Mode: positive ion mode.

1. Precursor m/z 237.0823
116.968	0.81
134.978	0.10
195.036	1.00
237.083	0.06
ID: Reads as calcium adduct ion (CaC8H21O3S+). Eluted at 839 s.

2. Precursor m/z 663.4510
140.143	0.33
141.146	0.10
439.203	0.13 <C26H32O4P+>
471.131	0.11
474.392	0.06
475.394	0.20 <C34H51O+ (loss of C8H13O3P)>
476.398	0.12
495.264	1.00 <C30H40O4P+ (loss of C12H24)>
523.377	0.16
524.381	0.11
551.327	0.83 <C34H48O4P+ (loss of C8H16)>
588.442	0.04
607.389	0.31 <C38H56O4P+ (loss of C4H8)>
644.505	0.05
645.505	0.08
ID: [M+H]+ of C42H63O4P, probably Tris(2,4-di-tert-butylphenyl)phosphate, CC(C)(C)c1ccc(OP(=O)(Oc2ccc(C(C)(C)C)cc2C(C)(C)C)Oc2ccc(C(C)(C)C)cc2C(C)(C)C)c(C(C)(C)C)c1. Eluted at 704 s.
Ranked candidates for C42H63O4P [M+H]+: Tris(2,4-di-tert-butylphenyl)phosphate, CC(C)(C)c1ccc(OP(=O)(Oc2ccc(C(C)(C)C)cc2C(C)(C)C)Oc2ccc(C(C)(C)C)cc2C(C)(C)C)c(C(C)(C)C)c1: 75%; tris(3,5-ditert-butylphenyl) phosphate, CC(C)(C)c1cc(OP(=O)(Oc2cc(C(C)(C)C)cc(C(C)(C)C)c2)Oc2cc(C(C)(C)C)cc(C(C)(C)C)c2)cc(C(C)(C)C)c1: 4%; other: 21%

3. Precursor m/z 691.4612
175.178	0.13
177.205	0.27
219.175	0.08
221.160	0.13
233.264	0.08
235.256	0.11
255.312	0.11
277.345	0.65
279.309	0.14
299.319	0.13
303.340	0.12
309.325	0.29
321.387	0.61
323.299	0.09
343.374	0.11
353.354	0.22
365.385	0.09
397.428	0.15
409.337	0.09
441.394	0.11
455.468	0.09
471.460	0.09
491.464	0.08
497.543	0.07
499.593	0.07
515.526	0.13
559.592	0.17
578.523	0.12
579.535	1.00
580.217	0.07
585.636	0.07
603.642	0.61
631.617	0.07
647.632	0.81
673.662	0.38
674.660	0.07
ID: The ion is C36H67O12+. A better scan would help confirm this. Some main peaks are unassigned, so the spectrum may be mixed. Eluted at 830 s.

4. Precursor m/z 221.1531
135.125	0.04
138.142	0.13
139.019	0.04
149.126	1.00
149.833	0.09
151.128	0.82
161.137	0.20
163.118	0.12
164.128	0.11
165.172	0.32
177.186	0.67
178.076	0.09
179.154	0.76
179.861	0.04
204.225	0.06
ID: The ion is C14H21O2+. A better scan would help confirm this. Some main peaks are unassigned, so the spectrum may be mixed. Eluted at 807 s.

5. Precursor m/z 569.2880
107.049	0.08 <C7H7O+>
133.065	0.08 <C9H9O+>
135.080	1.00 <C9H11O+>
173.096	0.12 <C12H13O+>
285.148	0.20 <C18H21O3+>
325.179	0.19 <C21H25O3+>
ID: [M+H]+ of C36H40O6; a weak lead is CC(C)(c1ccc(O)cc1)c1ccc(OCC(O)COc2ccc(C(C)(C)c3ccc(OCC4CO4)cc3)cc2)cc1 or something close to it. Eluted at 799 s.
Ranked candidates for C36H40O6 [M+H]+: CC1(C)c2ccc(cc2)OCC(O)COc2ccc(cc2)C(C)(C)c2ccc(cc2)OCC(O)COc2ccc1cc2: 30%; CC(C)(c1ccc(O)cc1)c1ccc(OCC(O)COc2ccc(C(C)(C)c3ccc(OCC4CO4)cc3)cc2)cc1: 25%; other: 45%

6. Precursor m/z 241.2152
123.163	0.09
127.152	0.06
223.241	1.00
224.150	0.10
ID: C15H29O2+; most likely C15H28O2 as [M+H]+. No structure assigned. Some main peaks are unassigned, so the spectrum may be mixed. Eluted at 703 s.

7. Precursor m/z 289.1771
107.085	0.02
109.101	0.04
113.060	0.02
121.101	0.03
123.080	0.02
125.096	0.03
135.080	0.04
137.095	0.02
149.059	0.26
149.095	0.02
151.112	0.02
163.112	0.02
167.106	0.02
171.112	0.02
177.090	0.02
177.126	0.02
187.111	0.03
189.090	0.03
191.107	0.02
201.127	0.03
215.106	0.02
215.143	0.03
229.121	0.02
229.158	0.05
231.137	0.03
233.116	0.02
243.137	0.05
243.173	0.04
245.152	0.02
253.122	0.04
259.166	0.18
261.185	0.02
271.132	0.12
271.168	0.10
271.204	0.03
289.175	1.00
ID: Neutral losses: CH2O to 259.166, CH2O2 to 243.173. Low-mass fragments fit 163.112 C11H15O+, 151.112 C10H15O+, 121.101 C9H13+, 113.060 C6H9O2+, 109.101 C8H13+, 107.085 C8H11+. No confident formula. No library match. Eluted at 576 s.

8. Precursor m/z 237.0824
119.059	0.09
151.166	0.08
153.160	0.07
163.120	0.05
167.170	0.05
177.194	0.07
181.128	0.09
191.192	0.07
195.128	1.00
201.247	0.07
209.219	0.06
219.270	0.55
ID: Reads as calcium adduct ion (CaC8H21O3S+). A better scan would help confirm this. Eluted at 615 s.

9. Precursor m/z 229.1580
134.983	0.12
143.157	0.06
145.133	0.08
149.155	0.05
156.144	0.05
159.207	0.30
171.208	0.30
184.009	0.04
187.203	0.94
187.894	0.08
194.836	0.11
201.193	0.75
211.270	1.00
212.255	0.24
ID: The ion is C16H21O+. A better scan would help confirm this. Some main peaks are unassigned, so the spectrum may be mixed. Eluted at 636 s.

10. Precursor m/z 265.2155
95.085	0.12 <C7H11+ (loss of C10H18O2)>
107.085	0.09 <C8H11+ (loss of C9H18O2)>
109.101	0.13 <C8H13+ (loss of C9H16O2)>
111.080	0.06 <C7H11O+ (loss of C10H18O)>
111.117	0.08 <C8H15+ (loss of C9H14O2)>
121.101	0.11 <C9H13+ (loss of C8H16O2)>
123.080	0.08 <C8H11O+ (loss of C9H18O)>
123.117	0.10 <C9H15+ (loss of C8H14O2)>
125.096	0.07 <C8H13O+ (loss of C9H16O)>
133.101	0.05 <C10H13+ (loss of C7H16O2)>
135.080	0.14 <C9H11O+ (loss of C8H18O)>
135.116	0.10 <C10H15+ (loss of C7H14O2)>
137.095	0.11 <C9H13O+ (loss of C8H16O)>
137.132	0.09 <C10H17+ (loss of C7H12O2)>
139.075	0.06 <C8H11O2+ (loss of C9H18)>
147.116	0.06 <C11H15+ (loss of C6H14O2)>
149.059	0.08
149.132	0.09 <C11H17+ (loss of C6H12O2)>
151.148	0.08 <C11H19+ (loss of C6H10O2)>
153.090	0.09 <C9H13O2+ (loss of C8H16)>
159.116	0.12
163.111	0.07 <C11H15O+ (loss of C6H14O)>
163.148	0.05 <C12H19+ (loss of C5H10O2)>
167.070	0.12
173.132	0.07
179.143	0.06 <C12H19O+ (loss of C5H10O)>
181.085	0.11
181.122	0.09 <C11H17O2+ (loss of C6H12)>
189.163	0.12 <C14H21+ (loss of C3H8O2)>
195.137	0.09 <C12H19O2+ (loss of C5H10)>
207.174	0.11 <C14H23O+ (loss of C3H6O)>
209.153	0.06 <C13H21O2+ (loss of C4H8)>
229.194	0.20 <C17H25+ (loss of 2 H2O)>
247.168	0.07
247.204	0.19 <C17H27O+ (loss of H2O)>
265.215	1.00 <C17H29O2+ (precursor)>
ID: The ion is C17H29O2+. Eluted at 765 s.

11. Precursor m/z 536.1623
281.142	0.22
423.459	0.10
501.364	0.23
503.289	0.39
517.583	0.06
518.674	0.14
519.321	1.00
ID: Reads as siloxane background ion. A better scan would help confirm this. Eluted at 699 s.

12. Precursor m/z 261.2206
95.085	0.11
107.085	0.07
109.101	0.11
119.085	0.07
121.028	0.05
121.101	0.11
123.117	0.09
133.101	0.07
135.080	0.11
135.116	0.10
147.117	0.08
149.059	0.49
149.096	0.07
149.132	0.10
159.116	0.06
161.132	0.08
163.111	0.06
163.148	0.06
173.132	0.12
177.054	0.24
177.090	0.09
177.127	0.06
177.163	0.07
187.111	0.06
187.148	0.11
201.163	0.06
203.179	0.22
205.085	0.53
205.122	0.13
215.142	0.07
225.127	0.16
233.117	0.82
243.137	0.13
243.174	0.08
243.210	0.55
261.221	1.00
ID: The ion is C18H29O+. Eluted at 796 s.

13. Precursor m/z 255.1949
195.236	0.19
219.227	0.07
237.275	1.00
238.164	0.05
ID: The ion is C15H27O3+. A better scan would help confirm this. Some main peaks are unassigned, so the spectrum may be mixed. Eluted at 580 s.

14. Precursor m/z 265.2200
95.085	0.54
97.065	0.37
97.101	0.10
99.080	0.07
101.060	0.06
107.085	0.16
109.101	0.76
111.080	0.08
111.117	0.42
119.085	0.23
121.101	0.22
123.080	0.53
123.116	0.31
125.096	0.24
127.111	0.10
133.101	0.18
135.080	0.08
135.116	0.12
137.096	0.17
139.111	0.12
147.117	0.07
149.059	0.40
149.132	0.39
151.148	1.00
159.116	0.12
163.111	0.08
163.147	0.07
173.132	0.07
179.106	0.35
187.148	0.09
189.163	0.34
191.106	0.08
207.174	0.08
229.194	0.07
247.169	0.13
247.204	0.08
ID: No confident formula. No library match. Eluted at 535 s.

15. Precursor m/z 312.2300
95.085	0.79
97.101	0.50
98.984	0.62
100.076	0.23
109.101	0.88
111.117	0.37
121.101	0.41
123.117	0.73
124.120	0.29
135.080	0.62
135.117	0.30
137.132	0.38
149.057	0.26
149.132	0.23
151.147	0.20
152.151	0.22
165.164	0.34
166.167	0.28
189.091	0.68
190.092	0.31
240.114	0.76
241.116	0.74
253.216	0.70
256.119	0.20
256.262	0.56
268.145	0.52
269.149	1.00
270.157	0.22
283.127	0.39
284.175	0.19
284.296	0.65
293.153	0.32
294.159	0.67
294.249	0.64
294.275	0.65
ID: Low-mass fragments fit 165.164 C12H21+, 151.147 C11H19+, 149.132 C11H17+, 137.132 C10H17+, 135.117 C10H15+, 123.117 C9H15+, 121.101 C9H13+, 111.117 C8H15+, 109.101 C8H13+, 100.076 C5H10NO+, 97.101 C7H13+, 95.085 C7H11+. No confident formula. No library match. Eluted at 873 s.

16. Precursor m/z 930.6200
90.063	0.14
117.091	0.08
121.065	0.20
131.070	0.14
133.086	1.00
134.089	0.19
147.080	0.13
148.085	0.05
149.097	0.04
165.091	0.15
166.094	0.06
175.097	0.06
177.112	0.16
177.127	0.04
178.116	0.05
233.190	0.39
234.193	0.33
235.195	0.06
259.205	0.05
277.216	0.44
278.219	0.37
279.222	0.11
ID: Ion formula probably C46H90NO17+. The selected precursor is its M+2 isotope peak. Eluted at 781 s.

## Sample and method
Organism: Homo sapiens
Instrument: LTQ Orbitrap Velos
Study design: Lipidomics of primary human airway epithelial cells infected with icMERS-CoV or mock-infected, sampled over a 0-48 h time course. The study asks how the host lipid profile changes during coronavirus infection.
Material: primary human airway epithelial cells
Time: 12 h
Method: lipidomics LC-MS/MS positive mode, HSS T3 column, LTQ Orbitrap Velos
Treatment: icMERS-CoV infection
Data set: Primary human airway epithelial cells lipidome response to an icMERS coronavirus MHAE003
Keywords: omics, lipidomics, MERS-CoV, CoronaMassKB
